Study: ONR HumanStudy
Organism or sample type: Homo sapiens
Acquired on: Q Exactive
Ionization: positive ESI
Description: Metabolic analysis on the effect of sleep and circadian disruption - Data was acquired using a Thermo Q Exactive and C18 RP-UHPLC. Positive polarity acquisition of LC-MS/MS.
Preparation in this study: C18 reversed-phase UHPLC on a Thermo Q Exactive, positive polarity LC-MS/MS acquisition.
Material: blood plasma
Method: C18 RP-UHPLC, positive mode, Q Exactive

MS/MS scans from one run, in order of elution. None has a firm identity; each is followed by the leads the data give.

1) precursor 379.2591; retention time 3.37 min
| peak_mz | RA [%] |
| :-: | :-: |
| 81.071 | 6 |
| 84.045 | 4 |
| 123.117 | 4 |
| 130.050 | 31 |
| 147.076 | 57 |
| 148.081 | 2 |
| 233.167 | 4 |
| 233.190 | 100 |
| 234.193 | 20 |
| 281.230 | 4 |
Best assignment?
Ranked ion formulas (unconfirmed): C21H35N2O4+ 0.78. Top candidate: [M+H]+ of C21H34N2O4. Assuming C21H35N2O4+: fragment formulas: 233.190 C16H25O+, 147.076 C5H11N2O3+, 130.050 C5H8NO3+, 81.071 C6H9+. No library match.

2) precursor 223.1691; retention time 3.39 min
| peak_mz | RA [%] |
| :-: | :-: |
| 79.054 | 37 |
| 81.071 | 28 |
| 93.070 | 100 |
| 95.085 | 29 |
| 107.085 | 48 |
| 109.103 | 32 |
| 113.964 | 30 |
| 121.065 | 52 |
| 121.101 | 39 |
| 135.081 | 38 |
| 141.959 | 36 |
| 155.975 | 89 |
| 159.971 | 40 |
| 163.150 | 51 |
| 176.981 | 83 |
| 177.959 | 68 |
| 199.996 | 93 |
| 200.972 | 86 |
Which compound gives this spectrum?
Composition C14H23O2+; not identified further. Much of the strong signal is not assigned to this ion.

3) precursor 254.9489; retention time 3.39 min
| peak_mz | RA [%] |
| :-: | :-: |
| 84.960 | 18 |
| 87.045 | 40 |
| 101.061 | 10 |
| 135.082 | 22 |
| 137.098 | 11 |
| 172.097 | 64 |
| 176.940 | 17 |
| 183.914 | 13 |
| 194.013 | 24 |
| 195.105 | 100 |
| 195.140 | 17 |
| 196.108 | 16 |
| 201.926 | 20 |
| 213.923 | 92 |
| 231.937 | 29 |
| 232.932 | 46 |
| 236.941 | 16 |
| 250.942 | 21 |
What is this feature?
Likely iron adduct ion: FeC4H9NO6S+.

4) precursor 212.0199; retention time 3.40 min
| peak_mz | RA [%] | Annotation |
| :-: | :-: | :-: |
| 136.022 | 3 | C7H6NS+ |
| 165.978 | 7 | C7H4NS2+ |
| 167.993 | 69 | C7H6NS2+ |
| 168.997 | 6 |  |
| 169.989 | 4 |  |
| 194.009 | 74 | C9H8NS2+ |
| 195.012 | 9 |  |
| 196.005 | 5 |  |
| 212.020 | 100 | C9H10NOS2+ (precursor) |
Identity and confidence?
Likely 2-(1,3-benzothiazol-2-ylsulfanyl)ethanol, OCCSc1nc2ccccc2s1 (C9H9NOS2, [M+H]+).
Ranked candidates for C9H9NOS2 [M+H]+: 79% 2-(1,3-benzothiazol-2-ylsulfanyl)ethanol, OCCSc1nc2ccccc2s1; 21% other

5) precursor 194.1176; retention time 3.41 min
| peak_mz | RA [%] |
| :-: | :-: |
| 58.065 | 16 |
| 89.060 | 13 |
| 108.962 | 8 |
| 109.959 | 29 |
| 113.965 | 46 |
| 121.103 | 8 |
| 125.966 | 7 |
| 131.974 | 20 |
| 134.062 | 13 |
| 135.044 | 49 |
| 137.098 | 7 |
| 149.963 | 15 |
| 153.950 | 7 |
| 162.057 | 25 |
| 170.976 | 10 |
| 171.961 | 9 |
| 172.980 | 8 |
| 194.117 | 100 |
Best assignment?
Composition C11H16NO2+; not identified further.

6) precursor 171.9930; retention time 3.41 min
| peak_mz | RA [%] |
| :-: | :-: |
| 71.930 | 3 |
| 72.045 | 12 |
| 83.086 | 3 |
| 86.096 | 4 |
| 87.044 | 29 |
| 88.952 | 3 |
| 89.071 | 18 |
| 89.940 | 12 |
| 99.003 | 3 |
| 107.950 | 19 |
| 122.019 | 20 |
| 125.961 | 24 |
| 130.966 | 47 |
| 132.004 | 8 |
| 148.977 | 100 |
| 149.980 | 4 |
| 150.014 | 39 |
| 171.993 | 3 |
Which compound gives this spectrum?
Reads as inorganic or metal-containing ion.

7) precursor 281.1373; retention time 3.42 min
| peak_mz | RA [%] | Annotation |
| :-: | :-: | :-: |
| 55.019 | 27 | C3H3O+ |
| 81.070 | 11 | C6H9+ |
| 87.045 | 10 | C4H7O2+ |
| 115.039 | 96 | C5H7O3+ |
| 149.098 | 33 |  |
| 163.114 | 11 |  |
| 165.056 | 23 |  |
| 179.070 | 72 | C10H11O3+ |
| 189.094 | 35 |  |
| 203.110 | 81 |  |
| 207.102 | 100 | C12H15O3+ |
| 208.108 | 12 | C12H16O3+• |
| 221.117 | 71 | C13H17O3+ |
| 222.122 | 21 |  |
| 231.101 | 46 | C14H15O3+ |
| 249.115 | 12 |  |
| 259.089 | 31 |  |
| 281.137 | 65 | C15H21O5+ (precursor) |
Identity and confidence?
Ion formula probably C15H21O5+.

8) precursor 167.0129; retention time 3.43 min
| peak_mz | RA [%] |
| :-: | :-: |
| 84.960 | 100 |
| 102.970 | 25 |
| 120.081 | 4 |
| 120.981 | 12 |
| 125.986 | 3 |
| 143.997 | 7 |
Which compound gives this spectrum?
Reads as inorganic or metal-containing ion.

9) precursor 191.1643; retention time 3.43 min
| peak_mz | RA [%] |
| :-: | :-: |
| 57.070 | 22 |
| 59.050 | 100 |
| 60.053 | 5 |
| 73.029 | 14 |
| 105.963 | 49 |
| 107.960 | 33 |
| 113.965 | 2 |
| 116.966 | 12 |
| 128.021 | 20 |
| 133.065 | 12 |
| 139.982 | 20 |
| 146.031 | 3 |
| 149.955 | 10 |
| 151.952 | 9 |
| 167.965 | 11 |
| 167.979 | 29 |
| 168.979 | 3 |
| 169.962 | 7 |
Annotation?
Ion formula probably C10H23O3+. Much of the strong signal is not assigned to this ion.

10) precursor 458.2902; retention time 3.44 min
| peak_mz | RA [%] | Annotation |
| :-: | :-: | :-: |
| 57.068 | 4 |  |
| 68.901 | 4 |  |
| 74.061 | 7 | C3H8NO+ |
| 111.114 | 4 |  |
| 135.082 | 25 |  |
| 142.938 | 48 |  |
| 209.120 | 16 | C15H15N+• |
| 223.114 | 9 |  |
| 237.168 | 4 |  |
| 241.125 | 6 |  |
| 265.162 | 24 |  |
| 283.168 | 100 | C19H23O2+ |
| 284.175 | 19 | C19H24O2+• |
| 449.242 | 4 |  |
| 458.289 | 50 | C27H40NO5+ (precursor) |
Annotation?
C27H40NO5+; most likely C27H39NO5 as [M+H]+. No structure assigned. A better scan would help confirm this.
Ranked candidates for C27H39NO5 [M+H]+: 20% CC(C)(c1ccc(OCC(O)CO)cc1)c1ccc(OCC(O)CNC2CCCCC2)cc1 (in silico); 80% other

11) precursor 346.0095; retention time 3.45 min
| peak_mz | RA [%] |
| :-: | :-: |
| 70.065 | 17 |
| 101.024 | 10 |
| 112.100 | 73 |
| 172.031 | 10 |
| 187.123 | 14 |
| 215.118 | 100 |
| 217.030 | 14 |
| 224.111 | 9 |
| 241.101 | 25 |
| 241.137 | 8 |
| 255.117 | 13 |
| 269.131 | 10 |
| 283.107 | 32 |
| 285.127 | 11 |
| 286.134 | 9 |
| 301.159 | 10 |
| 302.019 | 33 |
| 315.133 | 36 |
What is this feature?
Neutral losses: CO2 to 302.019. Fragments with one fitting formula: 70.065 C4H8N+. Commonly read as 70.065 (proline immonium), though other structures fit. Formula: undetermined. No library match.

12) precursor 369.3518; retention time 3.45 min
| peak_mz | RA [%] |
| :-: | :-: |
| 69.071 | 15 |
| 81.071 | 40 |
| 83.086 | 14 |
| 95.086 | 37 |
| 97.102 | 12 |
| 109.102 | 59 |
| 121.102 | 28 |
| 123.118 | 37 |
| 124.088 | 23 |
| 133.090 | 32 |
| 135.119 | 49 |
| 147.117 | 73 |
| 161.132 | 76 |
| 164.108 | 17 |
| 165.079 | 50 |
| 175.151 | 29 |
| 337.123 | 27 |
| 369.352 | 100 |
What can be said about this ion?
Composition C27H45+; not identified further. A better scan would help confirm this.

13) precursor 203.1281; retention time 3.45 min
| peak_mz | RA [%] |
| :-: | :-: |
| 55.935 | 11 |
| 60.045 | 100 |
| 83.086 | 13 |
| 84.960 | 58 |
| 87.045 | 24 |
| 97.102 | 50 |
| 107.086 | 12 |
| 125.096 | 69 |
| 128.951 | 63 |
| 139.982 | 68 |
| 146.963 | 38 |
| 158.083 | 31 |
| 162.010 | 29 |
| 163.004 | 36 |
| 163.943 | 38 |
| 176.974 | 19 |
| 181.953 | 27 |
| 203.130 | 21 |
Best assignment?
Ion formula probably C10H19O4+. Much of the strong signal is not assigned to this ion.

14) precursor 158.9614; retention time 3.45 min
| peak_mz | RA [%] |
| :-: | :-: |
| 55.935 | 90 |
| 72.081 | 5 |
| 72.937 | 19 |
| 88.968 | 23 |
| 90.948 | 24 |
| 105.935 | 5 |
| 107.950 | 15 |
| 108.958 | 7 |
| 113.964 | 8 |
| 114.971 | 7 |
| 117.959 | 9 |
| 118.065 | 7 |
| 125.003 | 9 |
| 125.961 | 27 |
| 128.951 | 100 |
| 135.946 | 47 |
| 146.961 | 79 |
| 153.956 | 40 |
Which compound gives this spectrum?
Reads as inorganic or metal-containing ion.

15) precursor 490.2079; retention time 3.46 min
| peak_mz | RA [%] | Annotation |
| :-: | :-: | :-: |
| 69.070 | 12 | C5H9+ |
| 84.081 | 8 | C5H10N+ |
| 86.097 | 12 | C5H12N+ |
| 112.076 | 66 | C6H10NO+ |
| 113.080 | 5 |  |
| 141.072 | 4 |  |
| 163.077 | 3 |  |
| 164.107 | 5 | C10H14NO+ |
| 169.065 | 32 | C12H9O+ |
| 170.070 | 4 |  |
| 187.078 | 3 |  |
| 197.060 | 14 | C13H9O2+ |
| 201.091 | 14 | C13H13O2+ |
| 229.053 | 3 |  |
| 229.086 | 100 | C14H13O3+ |
| 230.089 | 18 |  |
| 314.174 | 60 | C19H24NO3+ |
| 315.179 | 16 |  |
Annotation?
C25H32NO9+; most likely C25H31NO9 as [M+H]+. No structure assigned.
Ranked candidates for C25H31NO9 [M+H]+: 15% COc1cc(C=CC=CC=CC(=O)N2CCCCC2)ccc1OC1OC(C(=O)O)C(O)C(O)C1O (in silico); 85% other

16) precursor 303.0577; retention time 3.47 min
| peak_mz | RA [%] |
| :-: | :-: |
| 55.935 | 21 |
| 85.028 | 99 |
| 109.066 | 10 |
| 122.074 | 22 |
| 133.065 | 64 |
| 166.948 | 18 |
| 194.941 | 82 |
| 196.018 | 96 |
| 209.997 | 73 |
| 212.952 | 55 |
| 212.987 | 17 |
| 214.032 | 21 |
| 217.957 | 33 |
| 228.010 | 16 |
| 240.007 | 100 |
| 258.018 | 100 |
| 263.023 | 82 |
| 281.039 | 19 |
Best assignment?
Reads as inorganic or metal-containing ion. A better scan would help confirm this.

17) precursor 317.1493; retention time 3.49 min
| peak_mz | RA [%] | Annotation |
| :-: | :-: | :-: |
| 164.071 | 7 | C9H10NO2+ |
| 225.043 | 23 |  |
| 226.051 | 3 |  |
| 227.118 | 10 | C14H15N2O+ |
| 239.121 | 4 |  |
| 240.128 | 3 |  |
| 241.100 | 4 |  |
| 243.054 | 15 | C13H9NO4+• |
| 253.037 | 6 |  |
| 257.132 | 3 |  |
| 271.053 | 3 |  |
| 271.147 | 3 |  |
| 283.112 | 4 |  |
| 284.116 | 4 |  |
| 287.138 | 10 | C16H19N2O3+ |
| 299.106 | 5 |  |
| 299.138 | 100 | C17H19N2O3+ |
| 300.141 | 24 |  |
Annotation?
C17H21N2O4+; most likely C17H20N2O4 as [M+H]+. No structure assigned. A better scan would help confirm this.

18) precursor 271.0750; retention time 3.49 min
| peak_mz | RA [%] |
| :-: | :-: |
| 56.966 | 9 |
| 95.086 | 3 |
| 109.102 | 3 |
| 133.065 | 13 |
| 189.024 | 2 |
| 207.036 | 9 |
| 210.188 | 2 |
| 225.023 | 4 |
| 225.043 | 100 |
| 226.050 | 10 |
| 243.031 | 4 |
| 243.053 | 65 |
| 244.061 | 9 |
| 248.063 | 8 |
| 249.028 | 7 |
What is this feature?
Reads as siloxane background ion.

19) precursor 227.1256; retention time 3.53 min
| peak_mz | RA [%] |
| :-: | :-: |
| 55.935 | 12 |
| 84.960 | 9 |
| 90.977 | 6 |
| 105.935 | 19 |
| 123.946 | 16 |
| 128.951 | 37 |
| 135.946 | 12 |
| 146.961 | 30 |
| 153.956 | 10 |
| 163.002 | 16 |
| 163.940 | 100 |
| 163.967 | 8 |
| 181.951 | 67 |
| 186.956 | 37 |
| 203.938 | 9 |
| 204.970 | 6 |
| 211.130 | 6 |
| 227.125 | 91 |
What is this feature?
Reads as inorganic or metal-containing ion.

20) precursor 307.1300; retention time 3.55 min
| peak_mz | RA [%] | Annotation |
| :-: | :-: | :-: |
| 52.025 | 2 |  |
| 81.070 | 4 |  |
| 123.118 | 5 |  |
| 169.866 | 3 |  |
| 206.206 | 3 |  |
| 220.909 | 21 |  |
| 229.097 | 79 | C13H13N2O2+ |
| 230.104 | 16 | C13H14N2O2+• |
| 238.919 | 6 |  |
| 275.102 | 100 | C14H15N2O4+ |
| 276.109 | 20 | C14H16N2O4+• |
| 289.122 | 12 |  |
| 307.129 | 7 | C15H19N2O5+ (precursor) |
What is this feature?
C15H19N2O5+; most likely C15H18N2O5 as [M+H]+. No structure assigned. A better scan would help confirm this.

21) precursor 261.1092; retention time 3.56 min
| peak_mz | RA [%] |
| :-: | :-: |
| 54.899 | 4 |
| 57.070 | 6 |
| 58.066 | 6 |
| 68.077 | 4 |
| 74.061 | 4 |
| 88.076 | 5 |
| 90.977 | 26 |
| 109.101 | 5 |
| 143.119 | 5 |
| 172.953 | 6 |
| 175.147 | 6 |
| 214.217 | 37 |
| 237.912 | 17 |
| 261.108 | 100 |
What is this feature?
Reads as inorganic or metal-containing ion. A better scan would help confirm this.

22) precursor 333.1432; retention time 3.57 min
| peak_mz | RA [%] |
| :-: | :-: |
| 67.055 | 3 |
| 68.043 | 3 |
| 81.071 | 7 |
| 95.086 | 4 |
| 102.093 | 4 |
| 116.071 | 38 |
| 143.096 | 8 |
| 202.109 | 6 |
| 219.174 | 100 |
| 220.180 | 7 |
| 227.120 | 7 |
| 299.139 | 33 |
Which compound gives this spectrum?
Fragments with one fitting formula: 116.071 C5H10NO2+, 81.071 C6H9+. Formula: undetermined. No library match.

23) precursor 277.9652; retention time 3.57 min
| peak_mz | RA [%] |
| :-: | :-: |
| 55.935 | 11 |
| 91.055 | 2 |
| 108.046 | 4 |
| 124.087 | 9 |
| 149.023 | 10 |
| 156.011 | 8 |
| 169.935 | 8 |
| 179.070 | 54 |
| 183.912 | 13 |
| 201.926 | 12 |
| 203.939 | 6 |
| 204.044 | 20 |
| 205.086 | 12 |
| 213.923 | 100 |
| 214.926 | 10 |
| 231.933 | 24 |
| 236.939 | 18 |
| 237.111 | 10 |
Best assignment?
Reads as inorganic or metal-containing ion.

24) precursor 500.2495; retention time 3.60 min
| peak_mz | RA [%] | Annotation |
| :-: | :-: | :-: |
| 59.050 | 6 | C3H7O+ |
| 89.060 | 17 | C4H9O2+ |
| 108.942 | 4 |  |
| 123.118 | 5 | C9H15+ |
| 133.087 | 6 |  |
| 141.020 | 20 |  |
| 151.075 | 100 | C9H11O2+ |
| 152.081 | 8 |  |
| 163.077 | 17 |  |
| 164.080 | 5 |  |
| 168.841 | 5 |  |
| 175.077 | 17 |  |
| 184.167 | 5 |  |
| 191.109 | 29 |  |
| 289.179 | 51 | C18H25O3+ |
| 290.187 | 21 | C18H26O3+• |
| 291.089 | 6 |  |
| 307.196 | 7 |  |
What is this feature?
Composition C24H38NO10+; not identified further. A better scan would help confirm this.

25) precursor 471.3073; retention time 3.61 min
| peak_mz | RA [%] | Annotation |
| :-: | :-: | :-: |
| 62.060 | 4 |  |
| 81.070 | 5 | C6H9+ |
| 84.081 | 4 |  |
| 102.091 | 100 | C5H12NO+ |
| 103.095 | 6 |  |
| 123.117 | 16 | C9H15+ |
| 128.107 | 4 | C7H14NO+ |
| 184.170 | 4 | C11H22NO+ |
| 471.307 | 21 | C24H43N2O7+ (precursor) |
What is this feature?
Ion formula probably C24H43N2O7+.
